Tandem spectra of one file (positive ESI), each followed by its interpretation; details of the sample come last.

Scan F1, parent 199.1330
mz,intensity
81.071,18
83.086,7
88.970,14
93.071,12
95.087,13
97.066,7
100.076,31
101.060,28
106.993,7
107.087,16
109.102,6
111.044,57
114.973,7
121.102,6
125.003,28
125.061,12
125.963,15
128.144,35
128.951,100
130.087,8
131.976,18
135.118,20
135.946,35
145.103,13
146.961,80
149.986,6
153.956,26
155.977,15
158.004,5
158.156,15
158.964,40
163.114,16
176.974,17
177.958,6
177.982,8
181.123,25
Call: The ion is C11H19O3+. A better scan would help confirm this. Some main peaks are unassigned, so the spectrum may be mixed. Retention 247 s.

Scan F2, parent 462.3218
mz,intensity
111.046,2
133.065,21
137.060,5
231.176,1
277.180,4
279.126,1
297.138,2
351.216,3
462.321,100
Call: Tentative composition C27H44NO5+. Confidence 0.81. Retention 255 s.
Assigned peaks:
  462.321 C27H44NO5+ (precursor)
  351.216 C20H31O5+ loss of C7H13N
  277.180 C17H25O3+ loss of C10H19NO2
  231.176 C16H23O+
  137.060 C8H9O2+
  133.065 C9H9O+

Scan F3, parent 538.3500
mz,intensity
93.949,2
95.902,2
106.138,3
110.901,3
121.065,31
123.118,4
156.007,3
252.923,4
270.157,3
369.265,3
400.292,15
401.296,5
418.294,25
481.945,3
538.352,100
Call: The ion is C26H53NO8P+. A better scan would help confirm this. Retention 277 s.

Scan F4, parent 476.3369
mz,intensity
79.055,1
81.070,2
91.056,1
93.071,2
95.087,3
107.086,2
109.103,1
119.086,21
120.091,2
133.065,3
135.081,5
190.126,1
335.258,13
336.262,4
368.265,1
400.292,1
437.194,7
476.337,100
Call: Small ions: 119.086 C9H11+, 107.086 C8H11+, 81.070 C6H9+. Retention 292 s.

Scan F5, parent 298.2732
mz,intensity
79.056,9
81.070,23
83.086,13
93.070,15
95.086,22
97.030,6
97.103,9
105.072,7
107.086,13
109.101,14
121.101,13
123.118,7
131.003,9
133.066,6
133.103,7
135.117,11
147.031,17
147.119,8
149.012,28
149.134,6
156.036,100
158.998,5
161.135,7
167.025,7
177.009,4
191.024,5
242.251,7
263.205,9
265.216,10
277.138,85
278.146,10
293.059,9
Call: The ion is C18H36NO2+. A better scan would help confirm this. Some main peaks are unassigned, so the spectrum may be mixed. Retention 305 s.

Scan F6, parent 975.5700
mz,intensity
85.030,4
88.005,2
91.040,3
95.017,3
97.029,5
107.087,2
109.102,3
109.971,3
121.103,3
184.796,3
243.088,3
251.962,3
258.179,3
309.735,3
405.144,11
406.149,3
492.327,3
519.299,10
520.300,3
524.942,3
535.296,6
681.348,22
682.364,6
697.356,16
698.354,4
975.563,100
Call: Small ions: 97.029 C5H5O2+, 91.040 C3H7O3+. Retention 341 s.

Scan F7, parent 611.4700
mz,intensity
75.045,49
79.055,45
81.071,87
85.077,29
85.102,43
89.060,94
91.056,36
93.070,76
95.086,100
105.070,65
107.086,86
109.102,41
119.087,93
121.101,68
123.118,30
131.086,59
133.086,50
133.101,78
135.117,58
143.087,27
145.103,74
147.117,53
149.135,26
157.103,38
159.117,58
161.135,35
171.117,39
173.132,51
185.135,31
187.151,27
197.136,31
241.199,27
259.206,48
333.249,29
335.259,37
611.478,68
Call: Small ions: 173.132 C13H17+, 171.117 C13H15+, 159.117 C12H15+, 147.117 C11H15+, 135.117 C10H15+, 133.101 C10H13+, 131.086 C10H11+, 121.101 C9H13+, 109.102 C8H13+, 107.086 C8H11+, 105.070 C8H9+, 95.086 C7H11+, 93.070 C7H9+, 89.060 C4H9O2+, 85.102 C6H13+, 79.055 C6H7+, 75.045 C3H7O2+. Retention 351 s.

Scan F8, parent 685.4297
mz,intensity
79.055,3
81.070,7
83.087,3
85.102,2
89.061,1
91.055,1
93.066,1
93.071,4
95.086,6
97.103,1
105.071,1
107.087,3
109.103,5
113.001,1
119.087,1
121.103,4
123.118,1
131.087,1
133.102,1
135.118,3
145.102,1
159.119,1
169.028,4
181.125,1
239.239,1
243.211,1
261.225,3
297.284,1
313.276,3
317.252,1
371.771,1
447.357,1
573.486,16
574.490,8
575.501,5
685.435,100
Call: Small ions: 145.102 C11H13+, 95.086 C7H11+, 85.102 C6H13+, 81.070 C6H9+. Retention 354 s.

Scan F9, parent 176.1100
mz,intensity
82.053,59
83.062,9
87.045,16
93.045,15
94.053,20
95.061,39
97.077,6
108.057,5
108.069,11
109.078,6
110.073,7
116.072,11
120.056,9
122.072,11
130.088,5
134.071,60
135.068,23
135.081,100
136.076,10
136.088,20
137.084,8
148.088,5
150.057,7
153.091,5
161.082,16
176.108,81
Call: Not annotated. Retention 355 s.

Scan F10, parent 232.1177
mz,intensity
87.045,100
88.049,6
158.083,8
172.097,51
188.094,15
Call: [M+H]+ of C10H17NO5; best candidate, uncertain: 2-[acetyl(2-acetyloxyethyl)amino]ethyl acetate, CC(=O)OCCN(CCOC(C)=O)C(C)=O. This ion alone may not settle the call. Confidence 0.55. Retention 374 s.
Assigned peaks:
  172.097 C8H14NO3+ loss of C2H4O2
  87.045 C4H7O2+ loss of C6H11NO3

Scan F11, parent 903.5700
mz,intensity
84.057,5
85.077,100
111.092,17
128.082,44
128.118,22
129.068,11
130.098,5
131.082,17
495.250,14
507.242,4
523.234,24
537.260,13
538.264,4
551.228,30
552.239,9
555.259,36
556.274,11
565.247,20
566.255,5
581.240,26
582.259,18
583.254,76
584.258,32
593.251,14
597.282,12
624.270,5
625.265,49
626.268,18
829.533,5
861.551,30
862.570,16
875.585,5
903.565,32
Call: Small ions: 131.082 C5H11N2O2+, 128.118 C6H14N3+, 128.082 C5H10N3O+, 111.092 C6H11N2+, 85.077 C4H9N2+. Retention 378 s.

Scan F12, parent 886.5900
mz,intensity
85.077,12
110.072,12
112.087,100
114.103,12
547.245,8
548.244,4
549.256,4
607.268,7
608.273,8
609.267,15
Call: Small ions: 114.103 C5H12N3+, 112.087 C5H10N3+, 110.072 C5H8N3+. Retention 378 s.

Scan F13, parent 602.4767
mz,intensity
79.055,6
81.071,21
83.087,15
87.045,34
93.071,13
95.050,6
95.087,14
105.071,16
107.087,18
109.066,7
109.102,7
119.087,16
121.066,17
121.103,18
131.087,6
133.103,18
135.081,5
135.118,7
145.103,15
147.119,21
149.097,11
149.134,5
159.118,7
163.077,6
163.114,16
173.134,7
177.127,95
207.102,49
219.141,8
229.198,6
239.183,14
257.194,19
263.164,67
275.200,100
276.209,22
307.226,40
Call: Small ions: 149.097 C10H13O+, 135.081 C9H11O+, 131.087 C10H11+, 95.050 C6H7O+. Retention 389 s.

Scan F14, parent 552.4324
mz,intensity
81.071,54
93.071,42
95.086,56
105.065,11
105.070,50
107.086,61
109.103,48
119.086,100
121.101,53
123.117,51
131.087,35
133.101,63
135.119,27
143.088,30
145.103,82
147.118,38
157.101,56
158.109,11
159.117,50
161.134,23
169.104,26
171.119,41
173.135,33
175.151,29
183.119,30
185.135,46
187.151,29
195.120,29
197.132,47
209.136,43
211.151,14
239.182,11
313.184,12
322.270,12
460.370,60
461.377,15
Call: Small ions: 159.117 C12H15+, 157.101 C12H13+, 133.101 C10H13+, 123.117 C9H15+, 121.101 C9H13+, 119.086 C9H11+, 107.086 C8H11+, 105.070 C8H9+, 95.086 C7H11+. Retention 428 s.

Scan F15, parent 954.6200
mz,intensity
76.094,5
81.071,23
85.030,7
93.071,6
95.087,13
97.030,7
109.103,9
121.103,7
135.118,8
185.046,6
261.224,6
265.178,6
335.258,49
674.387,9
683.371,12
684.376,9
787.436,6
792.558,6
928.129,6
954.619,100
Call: Tentative composition C48H94NO13P2+. Confidence 0.51. Retention 428 s.
Chance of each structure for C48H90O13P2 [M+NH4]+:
  CCC=CCC=CCC=CCCCCCCCC(=O)OC(COC(=O)CCCCCCCCCCCCCCCCCCCCCCC)COP(=O)(O)OCC(O)COP(=O)(O)O (0.10)
  something else (0.90)
Assigned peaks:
  954.619 C48H94NO13P2+ (precursor)
  792.558 C45H79NO8P+ loss of C3H15O5P
  683.371 C32H61O11P2+
  335.258 C21H35O3+
  185.046 C8H9O5+
  135.118 C10H15+
  95.087 C7H11+
  85.030 C4H5O2+
  81.071 C6H9+

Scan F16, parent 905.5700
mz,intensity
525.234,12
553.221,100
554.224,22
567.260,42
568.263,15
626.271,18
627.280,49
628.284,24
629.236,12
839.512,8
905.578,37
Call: Tentative composition C55H75N4O7+. What was isolated is the M+2 isotope of that ion. Confidence 0.63. Retention 434 s.

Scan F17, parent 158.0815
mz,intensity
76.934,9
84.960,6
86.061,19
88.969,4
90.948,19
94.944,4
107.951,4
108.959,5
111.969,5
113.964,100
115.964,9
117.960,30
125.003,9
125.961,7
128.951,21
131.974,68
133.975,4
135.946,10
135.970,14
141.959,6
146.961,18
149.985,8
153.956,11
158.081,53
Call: Likely inorganic or metal-containing ion. Confidence 0.80. Retention 470 s.

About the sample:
Organism: Zea mays
MS platform: Q-Exactive
Study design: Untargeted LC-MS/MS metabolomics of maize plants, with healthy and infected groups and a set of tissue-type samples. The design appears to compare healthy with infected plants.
Method: Q-Exactive LC-MS/MS
Health: healthy
Project: 3D-Maize I
